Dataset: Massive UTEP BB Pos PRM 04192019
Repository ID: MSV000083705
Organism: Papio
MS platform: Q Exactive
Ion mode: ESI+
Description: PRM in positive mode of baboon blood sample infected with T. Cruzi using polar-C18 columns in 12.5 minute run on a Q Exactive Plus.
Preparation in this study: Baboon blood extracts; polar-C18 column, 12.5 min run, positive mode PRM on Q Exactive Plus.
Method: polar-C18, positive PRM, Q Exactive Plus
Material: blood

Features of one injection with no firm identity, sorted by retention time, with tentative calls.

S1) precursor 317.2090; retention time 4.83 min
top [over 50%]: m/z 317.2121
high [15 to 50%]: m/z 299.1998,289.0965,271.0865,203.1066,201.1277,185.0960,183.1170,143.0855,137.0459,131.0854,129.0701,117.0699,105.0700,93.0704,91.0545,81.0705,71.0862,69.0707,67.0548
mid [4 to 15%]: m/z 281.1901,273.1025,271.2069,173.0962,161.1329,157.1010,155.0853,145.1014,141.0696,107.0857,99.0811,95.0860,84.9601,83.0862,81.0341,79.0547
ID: Mass differences fit H2O to 299.1998, 2 H2O to 281.1901. Small ions: 161.1329 C12H17+, 145.1014 C11H13+, 129.0701 C10H9+, 107.0857 C8H11+, 105.0700 C8H9+, 95.0860 C7H11+, 93.0704 C7H9+, 91.0545 C7H7+, 83.0862 C6H11+, 81.0705 C6H9+, 79.0547 C6H7+, 71.0862 C5H11+, 69.0707 C5H9+, 67.0548 C5H7+. Commonly read as 91.0545 (benzyl or tropylium), though other structures fit.

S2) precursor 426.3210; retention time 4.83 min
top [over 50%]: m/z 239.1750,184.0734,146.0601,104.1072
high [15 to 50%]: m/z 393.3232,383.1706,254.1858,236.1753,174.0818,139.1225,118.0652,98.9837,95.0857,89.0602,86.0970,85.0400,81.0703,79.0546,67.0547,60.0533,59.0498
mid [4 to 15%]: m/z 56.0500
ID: Small ions: 118.0652 C8H8N+, 104.1072 C5H14NO+, 95.0857 C7H11+, 89.0602 C4H9O2+, 86.0970 C5H12N+, 85.0400 C3H5N2O+, 81.0703 C6H9+, 79.0546 C6H7+, 67.0547 C5H7+, 59.0498 C3H7O+, 56.0500 C3H6N+. Commonly read as 104.1072 (choline), 89.0602 (polyethylene glycol unit), though other structures fit.

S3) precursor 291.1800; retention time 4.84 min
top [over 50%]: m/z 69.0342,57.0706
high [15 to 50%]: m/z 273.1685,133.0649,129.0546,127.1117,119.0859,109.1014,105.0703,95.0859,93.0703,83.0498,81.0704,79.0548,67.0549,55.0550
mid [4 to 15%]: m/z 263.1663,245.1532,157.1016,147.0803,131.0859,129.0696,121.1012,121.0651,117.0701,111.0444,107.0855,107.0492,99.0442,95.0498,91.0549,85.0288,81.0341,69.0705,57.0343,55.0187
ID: C14H27O6+; most likely C14H26O6 as [M+H]+. No structure assigned.
Peak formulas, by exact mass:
273.1685: C14H25O5+ (loss of H2O)
157.1016: C12H13+
147.0803: C10H11O+
133.0649: C9H9O+
131.0859: C10H11+
129.0696: C10H9+
129.0546: C6H9O3+
127.1117: C8H15O+
121.1012: C9H13+
121.0651: C8H9O+
119.0859: C9H11+
117.0701: C9H9+
111.0444: C6H7O2+
109.1014: C8H13+
107.0855: C8H11+
107.0492: C7H7O+
105.0703: C8H9+
99.0442: C5H7O2+
95.0859: C7H11+
95.0498: C6H7O+
93.0703: C7H9+
91.0549: C7H7+
85.0288: C4H5O2+
83.0498: C5H7O+
81.0704: C6H9+
81.0341: C5H5O+
79.0548: C6H7+
69.0705: C5H9+
69.0342: C4H5O+
67.0549: C5H7+
57.0706: C4H9+
57.0343: C3H5O+
55.0550: C4H7+
55.0187: C3H3O+

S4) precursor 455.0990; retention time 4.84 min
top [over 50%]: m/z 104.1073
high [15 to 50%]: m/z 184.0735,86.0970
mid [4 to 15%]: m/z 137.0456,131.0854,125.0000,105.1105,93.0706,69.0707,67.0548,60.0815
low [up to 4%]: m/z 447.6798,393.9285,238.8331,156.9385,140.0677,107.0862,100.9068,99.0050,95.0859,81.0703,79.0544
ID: Small ions: 104.1073 C5H14NO+, 93.0706 C7H9+, 86.0970 C5H12N+, 67.0548 C5H7+, 60.0815 C3H10N+. Commonly read as 104.1073 (choline), though other structures fit.

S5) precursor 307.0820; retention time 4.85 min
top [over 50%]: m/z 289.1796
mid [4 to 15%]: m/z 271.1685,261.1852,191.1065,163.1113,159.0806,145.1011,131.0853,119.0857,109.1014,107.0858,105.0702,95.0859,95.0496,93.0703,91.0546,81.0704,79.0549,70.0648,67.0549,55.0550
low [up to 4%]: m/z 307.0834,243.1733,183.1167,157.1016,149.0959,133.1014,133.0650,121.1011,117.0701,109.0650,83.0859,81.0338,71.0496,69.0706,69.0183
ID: Small ions: 119.0857 C9H11+, 109.1014 C8H13+, 107.0858 C8H11+, 105.0702 C8H9+, 95.0859 C7H11+, 93.0703 C7H9+, 91.0546 C7H7+, 81.0704 C6H9+, 79.0549 C6H7+, 67.0549 C5H7+, 55.0550 C4H7+.

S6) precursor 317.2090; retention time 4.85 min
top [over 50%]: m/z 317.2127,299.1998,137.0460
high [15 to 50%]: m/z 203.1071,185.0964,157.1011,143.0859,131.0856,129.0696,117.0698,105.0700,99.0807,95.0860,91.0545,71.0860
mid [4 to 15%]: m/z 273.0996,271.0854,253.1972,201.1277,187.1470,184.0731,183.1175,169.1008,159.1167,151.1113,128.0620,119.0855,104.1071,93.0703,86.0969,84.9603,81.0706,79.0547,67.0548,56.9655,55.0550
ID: Mass differences fit H2O to 299.1998. Small ions: 143.0859 C11H11+, 105.0700 C8H9+, 104.1071 C5H14NO+, 95.0860 C7H11+, 93.0703 C7H9+, 91.0545 C7H7+, 86.0969 C5H12N+, 81.0706 C6H9+, 79.0547 C6H7+, 71.0860 C5H11+, 67.0548 C5H7+, 55.0550 C4H7+. Commonly read as 91.0545 (benzyl or tropylium), though other structures fit.

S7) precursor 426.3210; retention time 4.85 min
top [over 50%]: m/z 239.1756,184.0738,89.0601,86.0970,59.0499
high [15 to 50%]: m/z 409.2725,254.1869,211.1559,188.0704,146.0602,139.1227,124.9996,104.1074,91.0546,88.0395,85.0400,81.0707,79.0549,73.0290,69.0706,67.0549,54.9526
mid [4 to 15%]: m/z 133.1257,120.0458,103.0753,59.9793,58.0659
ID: Small ions: 104.1074 C5H14NO+, 91.0546 C7H7+, 89.0601 C4H9O2+, 88.0395 C3H6NO2+, 86.0970 C5H12N+, 85.0400 C3H5N2O+, 81.0707 C6H9+, 79.0549 C6H7+, 73.0290 C3H5O2+, 69.0706 C5H9+, 67.0549 C5H7+, 59.0499 C3H7O+, 58.0659 C3H8N+. Commonly read as 104.1074 (choline), 91.0546 (benzyl or tropylium), 89.0601 (polyethylene glycol unit), though other structures fit.

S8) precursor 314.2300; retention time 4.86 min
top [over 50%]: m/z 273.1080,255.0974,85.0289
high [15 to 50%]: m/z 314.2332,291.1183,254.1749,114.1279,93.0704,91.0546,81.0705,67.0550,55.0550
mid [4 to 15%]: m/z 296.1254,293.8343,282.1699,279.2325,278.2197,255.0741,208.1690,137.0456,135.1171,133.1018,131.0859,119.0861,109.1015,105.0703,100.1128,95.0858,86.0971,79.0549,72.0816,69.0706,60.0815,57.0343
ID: Best ion formula, uncertain: C17H32NO4+.
Peak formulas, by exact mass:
314.2332: precursor
254.1749: C14H24NO3+ (loss of C3H8O)
208.1690: C13H22NO+
135.1171: C10H15+
133.1018: C10H13+
131.0859: C10H11+
119.0861: C9H11+
114.1279: C7H16N+
109.1015: C8H13+
105.0703: C8H9+
100.1128: C6H14N+
95.0858: C7H11+
93.0704: C7H9+
91.0546: C7H7+
86.0971: C5H12N+
85.0289: C4H5O2+
81.0705: C6H9+
79.0549: C6H7+
72.0816: C4H10N+
69.0706: C5H9+
67.0550: C5H7+
60.0815: C3H10N+
57.0343: C3H5O+
55.0550: C4H7+

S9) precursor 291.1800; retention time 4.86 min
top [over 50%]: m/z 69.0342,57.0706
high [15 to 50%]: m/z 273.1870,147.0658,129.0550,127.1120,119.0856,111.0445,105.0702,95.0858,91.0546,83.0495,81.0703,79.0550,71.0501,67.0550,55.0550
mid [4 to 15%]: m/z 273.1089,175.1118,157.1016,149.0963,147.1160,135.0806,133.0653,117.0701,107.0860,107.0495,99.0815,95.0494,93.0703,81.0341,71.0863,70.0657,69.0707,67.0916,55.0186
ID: C14H27O6+; most likely C14H26O6 as [M+H]+. No structure assigned.
Peak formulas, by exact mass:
175.1118: C12H15O+
157.1016: C12H13+
149.0963: C10H13O+
147.1160: C11H15+
147.0658: C6H11O4+
135.0806: C9H11O+
133.0653: C9H9O+
129.0550: C6H9O3+
127.1120: C8H15O+
119.0856: C9H11+
117.0701: C9H9+
111.0445: C6H7O2+
107.0860: C8H11+
107.0495: C7H7O+
105.0702: C8H9+
99.0815: C6H11O+
95.0858: C7H11+
95.0494: C6H7O+
93.0703: C7H9+
91.0546: C7H7+
83.0495: C5H7O+
81.0703: C6H9+
81.0341: C5H5O+
79.0550: C6H7+
71.0863: C5H11+
71.0501: C4H7O+
69.0707: C5H9+
69.0342: C4H5O+
67.0550: C5H7+
57.0706: C4H9+
55.0550: C4H7+
55.0186: C3H3O+

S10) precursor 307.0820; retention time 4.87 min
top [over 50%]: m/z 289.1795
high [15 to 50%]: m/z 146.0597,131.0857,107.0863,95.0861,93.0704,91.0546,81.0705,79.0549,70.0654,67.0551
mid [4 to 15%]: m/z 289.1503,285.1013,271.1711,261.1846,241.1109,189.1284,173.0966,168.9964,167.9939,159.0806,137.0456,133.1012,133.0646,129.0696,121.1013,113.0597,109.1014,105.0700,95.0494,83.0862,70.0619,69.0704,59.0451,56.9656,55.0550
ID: Best ion formula, uncertain: C16H11N4O3+. The call may need more than this one scan.

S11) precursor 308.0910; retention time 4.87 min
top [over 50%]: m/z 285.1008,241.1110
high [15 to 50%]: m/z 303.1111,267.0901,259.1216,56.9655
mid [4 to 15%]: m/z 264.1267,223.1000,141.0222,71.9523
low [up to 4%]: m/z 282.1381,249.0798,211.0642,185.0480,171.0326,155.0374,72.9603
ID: Reads as metal adduct ion.

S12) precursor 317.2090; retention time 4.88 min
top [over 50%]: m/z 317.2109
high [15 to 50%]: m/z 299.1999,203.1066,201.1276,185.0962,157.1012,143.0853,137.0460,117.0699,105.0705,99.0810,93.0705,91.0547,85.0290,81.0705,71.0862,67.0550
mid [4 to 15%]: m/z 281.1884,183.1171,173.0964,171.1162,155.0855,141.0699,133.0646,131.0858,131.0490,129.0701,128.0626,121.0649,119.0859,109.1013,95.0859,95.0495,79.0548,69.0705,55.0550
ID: Mass differences fit H2O to 299.1999, 2 H2O to 281.1884. Small ions: 131.0858 C10H11+, 129.0701 C10H9+, 119.0859 C9H11+, 109.1013 C8H13+, 105.0705 C8H9+, 95.0859 C7H11+, 93.0705 C7H9+, 91.0547 C7H7+, 85.0290 C4H5O2+, 81.0705 C6H9+, 79.0548 C6H7+, 71.0862 C5H11+, 69.0705 C5H9+, 67.0550 C5H7+, 55.0550 C4H7+. Commonly read as 91.0547 (benzyl or tropylium), though other structures fit.

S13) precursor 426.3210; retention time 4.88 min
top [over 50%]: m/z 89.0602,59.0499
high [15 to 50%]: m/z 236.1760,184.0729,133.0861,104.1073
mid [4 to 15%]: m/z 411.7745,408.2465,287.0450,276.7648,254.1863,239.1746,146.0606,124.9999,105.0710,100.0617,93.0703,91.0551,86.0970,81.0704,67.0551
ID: Small ions: 105.0710 C8H9+, 104.1073 C5H14NO+, 93.0703 C7H9+, 91.0551 C7H7+, 89.0602 C4H9O2+, 86.0970 C5H12N+, 81.0704 C6H9+, 67.0551 C5H7+, 59.0499 C3H7O+. Commonly read as 104.1073 (choline), 89.0602 (polyethylene glycol unit), though other structures fit.

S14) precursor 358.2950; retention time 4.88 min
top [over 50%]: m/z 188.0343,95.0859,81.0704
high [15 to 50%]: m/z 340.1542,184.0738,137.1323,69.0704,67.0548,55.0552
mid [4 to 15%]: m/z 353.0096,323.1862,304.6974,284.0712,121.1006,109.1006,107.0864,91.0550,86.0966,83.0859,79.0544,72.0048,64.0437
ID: Best ion formula, uncertain: C20H40NO4+. This scan alone may not settle the call.
Peak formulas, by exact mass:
137.1323: C10H17+
121.1006: C9H13+
109.1006: C8H13+
107.0864: C8H11+
95.0859: C7H11+
91.0550: C7H7+
86.0966: C5H12N+
83.0859: C6H11+
81.0704: C6H9+
79.0544: C6H7+
69.0704: C5H9+
67.0548: C5H7+
55.0552: C4H7+

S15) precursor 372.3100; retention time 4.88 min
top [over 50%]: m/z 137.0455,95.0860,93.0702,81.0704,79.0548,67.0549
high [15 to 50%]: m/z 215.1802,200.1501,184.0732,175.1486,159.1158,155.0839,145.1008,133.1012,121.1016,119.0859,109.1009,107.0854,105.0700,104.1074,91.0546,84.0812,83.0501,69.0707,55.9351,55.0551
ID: The ion is C21H42NO4+. This scan alone may not settle the call.
Peak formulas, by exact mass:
175.1486: C13H19+
159.1158: C12H15+
145.1008: C11H13+
133.1012: C10H13+
121.1016: C9H13+
119.0859: C9H11+
109.1009: C8H13+
107.0854: C8H11+
105.0700: C8H9+
104.1074: C5H14NO+
95.0860: C7H11+
93.0702: C7H9+
91.0546: C7H7+
84.0812: C5H10N+
83.0501: C5H7O+
81.0704: C6H9+
79.0548: C6H7+
69.0707: C5H9+
67.0549: C5H7+
55.0551: C4H7+

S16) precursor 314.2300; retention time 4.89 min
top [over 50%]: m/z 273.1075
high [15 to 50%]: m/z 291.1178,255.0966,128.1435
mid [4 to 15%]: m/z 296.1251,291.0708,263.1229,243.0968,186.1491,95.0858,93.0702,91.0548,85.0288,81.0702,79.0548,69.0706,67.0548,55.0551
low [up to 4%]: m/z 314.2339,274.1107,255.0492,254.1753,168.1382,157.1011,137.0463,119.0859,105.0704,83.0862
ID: Best ion formula, uncertain: C17H32NO4+. This scan alone may not settle the call. Some main peaks are unassigned, so the spectrum may be mixed.
